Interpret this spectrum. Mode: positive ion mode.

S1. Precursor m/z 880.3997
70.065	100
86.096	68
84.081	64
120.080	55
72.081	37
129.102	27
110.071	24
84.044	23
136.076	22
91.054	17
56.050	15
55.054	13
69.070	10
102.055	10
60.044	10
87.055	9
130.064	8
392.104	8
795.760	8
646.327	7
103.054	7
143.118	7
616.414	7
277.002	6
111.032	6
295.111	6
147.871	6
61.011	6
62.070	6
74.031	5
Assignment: Small ions: 143.118 C7H15N2O+, 136.076 C8H10NO+, 130.064 C9H8N+, 129.102 C6H13N2O+, 120.080 C8H10N+, 110.071 C5H8N3+, 103.054 C8H7+, 102.055 C4H8NO2+, 91.054 C7H7+, 87.055 C3H7N2O+, 86.096 C5H12N+, 84.081 C5H10N+, 84.044 C4H6NO+, 72.081 C4H10N+, 70.065 C4H8N+, 69.070 C5H9+, 60.044 C2H6NO+, 56.050 C3H6N+, 55.054 C4H7+. Possible markers: 136.076 (tyrosine immonium), 120.080 (phenylalanine immonium), 110.071 (histidine immonium). It comes off at 320 s.

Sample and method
Species: Mus musculus
MS platform: Q Exactive
Material: liver
Extract: 70% methanol
Genotype: Baat knockout
Study: BAAT knockout mouse metabolome
